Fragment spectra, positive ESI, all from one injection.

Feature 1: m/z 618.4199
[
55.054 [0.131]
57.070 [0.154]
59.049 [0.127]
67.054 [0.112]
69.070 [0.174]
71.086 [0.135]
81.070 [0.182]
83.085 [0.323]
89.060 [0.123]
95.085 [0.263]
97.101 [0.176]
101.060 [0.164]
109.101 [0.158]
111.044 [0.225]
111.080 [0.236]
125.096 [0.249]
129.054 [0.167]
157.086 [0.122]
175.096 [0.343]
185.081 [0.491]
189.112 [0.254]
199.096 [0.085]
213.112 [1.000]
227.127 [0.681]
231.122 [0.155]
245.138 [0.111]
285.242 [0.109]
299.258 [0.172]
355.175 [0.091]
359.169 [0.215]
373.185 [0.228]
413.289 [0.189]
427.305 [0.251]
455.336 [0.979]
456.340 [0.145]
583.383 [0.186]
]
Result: Mass differences fit H2O + NH3 to 583.383. Candidate ion formulas, none certain: C32H60NO10+ (score 0.73, explains 100%). If right, neutral C32H56O10, [M+NH4]+. Assuming C32H60NO10+: main product ions: 455.336 C26H47O6+, 213.112 C11H17O4+. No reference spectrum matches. Elutes at 8.2 min.

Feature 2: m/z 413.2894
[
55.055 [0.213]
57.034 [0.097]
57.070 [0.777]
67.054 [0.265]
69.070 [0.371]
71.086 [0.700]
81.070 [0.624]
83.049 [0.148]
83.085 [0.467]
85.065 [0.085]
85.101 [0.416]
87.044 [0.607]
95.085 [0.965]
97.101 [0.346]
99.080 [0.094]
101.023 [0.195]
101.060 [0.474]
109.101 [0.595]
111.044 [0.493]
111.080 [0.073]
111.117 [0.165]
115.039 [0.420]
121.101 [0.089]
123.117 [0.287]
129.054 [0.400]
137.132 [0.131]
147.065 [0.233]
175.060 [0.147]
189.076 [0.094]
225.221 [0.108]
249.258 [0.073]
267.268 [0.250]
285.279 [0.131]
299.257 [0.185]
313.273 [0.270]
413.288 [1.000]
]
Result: Fragments: 95.085 C7H11+, 71.086 C5H11+, 57.070 C4H9+. Best ion formula, uncertain: C23H41O6+. Estimated probability 0.70. Elutes at 7.9 min.

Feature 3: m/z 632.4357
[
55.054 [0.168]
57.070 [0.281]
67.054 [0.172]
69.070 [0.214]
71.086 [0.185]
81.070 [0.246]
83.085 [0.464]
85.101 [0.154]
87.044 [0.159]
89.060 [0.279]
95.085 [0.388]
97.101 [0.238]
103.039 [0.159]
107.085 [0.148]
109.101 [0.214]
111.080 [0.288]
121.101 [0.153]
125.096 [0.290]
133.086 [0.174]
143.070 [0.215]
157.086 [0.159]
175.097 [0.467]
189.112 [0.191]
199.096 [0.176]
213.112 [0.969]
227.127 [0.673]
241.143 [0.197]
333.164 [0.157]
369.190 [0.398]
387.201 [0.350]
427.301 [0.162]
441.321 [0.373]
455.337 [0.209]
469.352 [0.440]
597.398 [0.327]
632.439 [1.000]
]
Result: Mass differences fit H2O + NH3 to 597.398. Assigned ions: 227.127 C12H19O4+, 213.112 C11H17O4+, 175.097 C8H15O4+. Best ion formula, uncertain: C33H62NO10+. Estimated probability 0.56. Elutes at 8.3 min.

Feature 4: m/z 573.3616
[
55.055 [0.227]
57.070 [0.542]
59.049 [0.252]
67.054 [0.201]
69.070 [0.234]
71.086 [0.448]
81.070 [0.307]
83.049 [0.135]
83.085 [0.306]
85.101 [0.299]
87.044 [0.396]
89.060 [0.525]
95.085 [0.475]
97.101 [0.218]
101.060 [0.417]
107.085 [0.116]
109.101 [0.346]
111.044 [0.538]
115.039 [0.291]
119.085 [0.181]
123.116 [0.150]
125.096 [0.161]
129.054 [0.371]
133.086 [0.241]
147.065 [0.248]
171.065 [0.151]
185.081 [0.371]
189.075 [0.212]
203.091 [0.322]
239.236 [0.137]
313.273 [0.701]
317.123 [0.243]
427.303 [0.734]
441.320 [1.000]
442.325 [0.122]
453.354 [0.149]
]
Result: Mass differences fit C5H8O4 to 441.320, C6H10O4 to 427.303. Fragment formulas: 441.320 C25H45O6+, 313.273 C19H37O3+. Best ion formula, uncertain: C30H53O10+. Estimated probability 0.78. Elutes at 8.2 min.

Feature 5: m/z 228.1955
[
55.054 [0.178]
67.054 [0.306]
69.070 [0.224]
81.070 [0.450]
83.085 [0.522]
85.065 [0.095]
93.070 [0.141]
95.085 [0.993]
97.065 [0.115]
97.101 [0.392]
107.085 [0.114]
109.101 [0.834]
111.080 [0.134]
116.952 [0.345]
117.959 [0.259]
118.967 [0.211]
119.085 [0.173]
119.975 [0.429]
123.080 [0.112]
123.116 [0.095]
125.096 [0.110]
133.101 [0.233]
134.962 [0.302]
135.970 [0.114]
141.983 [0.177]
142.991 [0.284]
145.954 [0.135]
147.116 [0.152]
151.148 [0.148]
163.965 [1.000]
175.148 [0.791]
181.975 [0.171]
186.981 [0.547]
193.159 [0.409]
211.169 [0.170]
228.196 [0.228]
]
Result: Mass differences fit NH3 to 211.169, H2O + NH3 to 193.159. Fragment formulas: 175.148 C13H19+, 109.101 C8H13+, 95.085 C7H11+, 83.085 C6H11+. Composition C13H26NO2+; not identified further. Estimated probability 0.99. Elutes at 8.0 min.

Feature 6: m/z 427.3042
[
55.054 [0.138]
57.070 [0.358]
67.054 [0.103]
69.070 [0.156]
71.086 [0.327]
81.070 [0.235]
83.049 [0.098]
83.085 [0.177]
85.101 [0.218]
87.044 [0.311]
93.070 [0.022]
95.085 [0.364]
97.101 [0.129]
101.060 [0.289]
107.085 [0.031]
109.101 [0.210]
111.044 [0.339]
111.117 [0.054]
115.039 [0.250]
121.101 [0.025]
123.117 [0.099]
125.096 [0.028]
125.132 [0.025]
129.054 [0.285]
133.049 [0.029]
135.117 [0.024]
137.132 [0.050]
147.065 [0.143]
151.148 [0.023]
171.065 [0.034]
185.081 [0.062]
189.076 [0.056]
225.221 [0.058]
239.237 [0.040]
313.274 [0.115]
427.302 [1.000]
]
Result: Candidate ion formulas, none certain: C24H43O6+ (score 0.82, explains 100%). If right, neutral C24H42O6, [M+H]+. Assuming C24H43O6+: peaks explained: 111.044 C6H7O2+, 95.085 C7H11+, 71.086 C5H11+, 57.070 C4H9+. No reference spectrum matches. Elutes at 8.0 min.

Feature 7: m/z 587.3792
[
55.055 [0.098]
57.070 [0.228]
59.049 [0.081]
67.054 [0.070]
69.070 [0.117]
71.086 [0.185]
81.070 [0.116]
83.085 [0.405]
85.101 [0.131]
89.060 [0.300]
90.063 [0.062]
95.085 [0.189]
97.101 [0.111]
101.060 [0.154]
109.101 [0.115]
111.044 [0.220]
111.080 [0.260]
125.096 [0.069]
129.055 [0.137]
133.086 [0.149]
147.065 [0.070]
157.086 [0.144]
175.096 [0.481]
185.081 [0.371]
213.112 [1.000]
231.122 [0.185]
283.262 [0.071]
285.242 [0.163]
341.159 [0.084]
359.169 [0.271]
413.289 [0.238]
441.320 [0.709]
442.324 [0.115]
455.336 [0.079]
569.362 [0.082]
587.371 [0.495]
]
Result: Mass differences fit C6H10O4 to 441.320. Best ion formula, uncertain: C31H55O10+. Elutes at 8.0 min.

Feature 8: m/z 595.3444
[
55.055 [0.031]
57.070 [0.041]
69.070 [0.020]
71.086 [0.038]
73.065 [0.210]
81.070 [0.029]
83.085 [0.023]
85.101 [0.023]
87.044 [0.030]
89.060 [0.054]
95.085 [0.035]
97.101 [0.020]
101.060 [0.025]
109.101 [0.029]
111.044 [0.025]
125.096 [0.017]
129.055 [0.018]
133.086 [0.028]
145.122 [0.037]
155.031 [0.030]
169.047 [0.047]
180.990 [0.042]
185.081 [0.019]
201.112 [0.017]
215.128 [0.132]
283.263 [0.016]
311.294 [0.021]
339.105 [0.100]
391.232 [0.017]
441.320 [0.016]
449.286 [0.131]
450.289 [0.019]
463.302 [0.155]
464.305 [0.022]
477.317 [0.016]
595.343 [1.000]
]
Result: Mass differences fit C5H8O4 to 463.302, C6H10O4 to 449.286. Fragments: 463.302 C25H44NaO6+, 449.286 C24H42NaO6+, 215.128 C11H19O4+, 73.065 C4H9O+. Best ion formula, uncertain: C30H52NaO10+. Elutes at 8.2 min.

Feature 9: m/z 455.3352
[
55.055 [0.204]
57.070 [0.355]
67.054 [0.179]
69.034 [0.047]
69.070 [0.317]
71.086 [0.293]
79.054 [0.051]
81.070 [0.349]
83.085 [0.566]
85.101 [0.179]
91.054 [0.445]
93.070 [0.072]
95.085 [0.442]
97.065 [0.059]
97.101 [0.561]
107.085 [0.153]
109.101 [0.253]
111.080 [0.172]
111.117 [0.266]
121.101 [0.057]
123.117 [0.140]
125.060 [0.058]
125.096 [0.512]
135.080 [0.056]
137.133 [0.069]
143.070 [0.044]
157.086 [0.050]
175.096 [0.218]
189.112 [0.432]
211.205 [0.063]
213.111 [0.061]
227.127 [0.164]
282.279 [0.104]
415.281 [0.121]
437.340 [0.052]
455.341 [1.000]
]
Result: Candidate ion formulas, none certain: C26H47O6+ (score 0.64, explains 100%). If right, neutral C26H46O6, [M+H]+. Assuming C26H47O6+: main product ions: 189.112 C9H17O4+, 125.096 C8H13O+, 97.101 C7H13+, 95.085 C7H11+, 91.054 C7H7+, 83.085 C6H11+. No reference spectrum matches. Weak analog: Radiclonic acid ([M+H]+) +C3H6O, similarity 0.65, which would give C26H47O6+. Elutes at 8.0 min.

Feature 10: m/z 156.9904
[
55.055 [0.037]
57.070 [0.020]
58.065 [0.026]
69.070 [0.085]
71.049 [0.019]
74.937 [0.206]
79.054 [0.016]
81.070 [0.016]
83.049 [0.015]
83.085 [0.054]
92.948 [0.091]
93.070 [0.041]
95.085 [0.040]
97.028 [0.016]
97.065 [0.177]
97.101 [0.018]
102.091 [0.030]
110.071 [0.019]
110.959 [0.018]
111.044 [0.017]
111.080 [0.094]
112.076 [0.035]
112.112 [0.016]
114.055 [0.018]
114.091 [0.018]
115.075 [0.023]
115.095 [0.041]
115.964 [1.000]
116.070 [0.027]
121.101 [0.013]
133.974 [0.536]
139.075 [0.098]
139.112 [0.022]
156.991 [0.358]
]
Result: Likely inorganic or metal-containing ion. A better scan would help confirm this. Estimated probability 0.78. Elutes at 8.1 min.

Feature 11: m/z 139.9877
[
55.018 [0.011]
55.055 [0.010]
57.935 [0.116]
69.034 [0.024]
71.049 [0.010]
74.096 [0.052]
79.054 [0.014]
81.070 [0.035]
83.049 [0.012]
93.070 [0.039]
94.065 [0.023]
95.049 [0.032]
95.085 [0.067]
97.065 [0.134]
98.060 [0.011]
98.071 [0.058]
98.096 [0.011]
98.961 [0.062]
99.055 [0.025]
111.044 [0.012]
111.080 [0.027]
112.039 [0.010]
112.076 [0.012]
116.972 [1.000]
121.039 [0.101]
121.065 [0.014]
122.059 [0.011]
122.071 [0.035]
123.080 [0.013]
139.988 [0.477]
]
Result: Likely inorganic or metal-containing ion. A better scan would help confirm this. Estimated probability 0.78. Elutes at 8.2 min.

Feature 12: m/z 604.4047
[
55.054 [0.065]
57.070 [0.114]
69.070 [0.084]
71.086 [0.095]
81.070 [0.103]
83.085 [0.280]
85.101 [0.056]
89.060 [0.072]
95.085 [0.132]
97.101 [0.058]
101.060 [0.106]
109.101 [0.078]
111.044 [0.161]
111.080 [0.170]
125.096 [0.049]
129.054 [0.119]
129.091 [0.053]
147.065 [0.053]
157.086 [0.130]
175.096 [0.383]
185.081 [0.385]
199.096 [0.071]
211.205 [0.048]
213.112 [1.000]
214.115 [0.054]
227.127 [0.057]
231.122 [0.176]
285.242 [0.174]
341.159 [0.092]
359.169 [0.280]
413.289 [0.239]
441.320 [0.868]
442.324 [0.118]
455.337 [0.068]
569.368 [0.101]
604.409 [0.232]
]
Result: Mass differences fit H2O + NH3 to 569.368. Fragments: 441.320 C25H45O6+, 359.169 C17H27O8+, 213.112 C11H17O4+, 185.081 C9H13O4+, 175.096 C8H15O4+, 83.085 C6H11+. Best ion formula, uncertain: C31H58NO10+. Elutes at 8.0 min.

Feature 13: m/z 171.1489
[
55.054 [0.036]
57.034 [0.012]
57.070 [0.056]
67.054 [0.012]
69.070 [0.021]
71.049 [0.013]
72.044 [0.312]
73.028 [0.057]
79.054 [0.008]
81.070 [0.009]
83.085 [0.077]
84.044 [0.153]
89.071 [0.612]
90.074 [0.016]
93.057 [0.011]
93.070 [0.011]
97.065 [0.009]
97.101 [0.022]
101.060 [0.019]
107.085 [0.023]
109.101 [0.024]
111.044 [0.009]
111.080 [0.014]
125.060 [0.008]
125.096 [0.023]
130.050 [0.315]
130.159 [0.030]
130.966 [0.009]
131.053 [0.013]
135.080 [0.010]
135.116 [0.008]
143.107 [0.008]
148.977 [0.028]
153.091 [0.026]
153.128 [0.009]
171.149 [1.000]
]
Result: Fragment formulas: 89.071 C3H9N2O+, 84.044 C4H6NO+, 83.085 C6H11+, 72.044 C3H6NO+. Tentatively 3-Cyclohexyl-1,1-dimethylurea, CN(C)C(=O)NC1CCCCC1 or a related isomer (C9H18N2O, [M+H]+). Estimated probability 0.50. Elutes at 8.1 min.
Ranked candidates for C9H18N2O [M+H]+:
  3-Cyclohexyl-1,1-dimethylurea, CN(C)C(=O)NC1CCCCC1, p=0.26
  something else, p=0.74

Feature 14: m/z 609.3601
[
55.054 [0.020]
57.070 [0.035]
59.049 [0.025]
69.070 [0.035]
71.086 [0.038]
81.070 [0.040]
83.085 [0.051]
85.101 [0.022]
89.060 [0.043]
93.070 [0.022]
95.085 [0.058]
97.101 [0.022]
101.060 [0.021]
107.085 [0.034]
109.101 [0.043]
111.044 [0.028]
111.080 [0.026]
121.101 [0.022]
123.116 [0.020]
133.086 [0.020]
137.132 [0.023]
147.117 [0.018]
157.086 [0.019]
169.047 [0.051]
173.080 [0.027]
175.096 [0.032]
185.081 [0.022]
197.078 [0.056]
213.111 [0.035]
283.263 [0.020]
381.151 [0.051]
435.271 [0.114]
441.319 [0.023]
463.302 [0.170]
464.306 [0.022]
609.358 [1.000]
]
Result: Mass differences fit C6H10O4 to 463.302. Best ion formula, uncertain: C31H54NaO10+. Elutes at 7.9 min.

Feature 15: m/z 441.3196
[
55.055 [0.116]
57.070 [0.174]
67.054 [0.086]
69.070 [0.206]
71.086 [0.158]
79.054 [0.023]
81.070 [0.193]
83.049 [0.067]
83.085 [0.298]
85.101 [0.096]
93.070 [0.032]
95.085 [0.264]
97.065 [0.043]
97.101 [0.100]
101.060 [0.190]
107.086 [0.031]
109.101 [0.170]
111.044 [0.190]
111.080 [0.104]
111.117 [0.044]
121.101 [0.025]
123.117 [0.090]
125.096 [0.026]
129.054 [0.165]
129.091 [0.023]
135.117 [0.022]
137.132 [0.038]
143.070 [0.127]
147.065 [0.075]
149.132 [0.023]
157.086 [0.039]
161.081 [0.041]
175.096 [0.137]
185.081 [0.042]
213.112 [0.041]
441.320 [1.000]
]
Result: Main product ions: 95.085 C7H11+, 83.085 C6H11+, 81.070 C6H9+, 69.070 C5H9+. Best ion formula, uncertain: C23H46NaO6+. Estimated probability 0.67. Elutes at 8.0 min.

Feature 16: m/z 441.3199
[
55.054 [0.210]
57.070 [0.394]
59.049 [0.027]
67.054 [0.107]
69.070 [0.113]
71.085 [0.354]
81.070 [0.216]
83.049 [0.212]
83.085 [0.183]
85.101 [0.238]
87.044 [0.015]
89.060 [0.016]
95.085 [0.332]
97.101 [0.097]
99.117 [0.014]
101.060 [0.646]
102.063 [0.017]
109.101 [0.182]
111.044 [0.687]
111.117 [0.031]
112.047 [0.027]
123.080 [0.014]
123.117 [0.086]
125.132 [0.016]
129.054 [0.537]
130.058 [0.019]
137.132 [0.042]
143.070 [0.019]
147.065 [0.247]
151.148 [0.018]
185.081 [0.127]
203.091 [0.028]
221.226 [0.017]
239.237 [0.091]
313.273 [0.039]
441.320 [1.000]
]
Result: Main product ions: 111.044 C6H7O2+, 101.060 C5H9O2+. Best ion formula, uncertain: C25H45O6+. May be an in-source fragment. Estimated probability 0.79. Elutes at 8.1 min.

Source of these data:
Source given for the study: built environment
MS platform: Q Exactive
Material: plastic surface swab
Method: C18 positive ESI Q Exactive Plus
Setting: research building
Extract: 50% ethanol
Surface location: elevator_floorButton
Data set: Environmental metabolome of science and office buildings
Tags: built environment
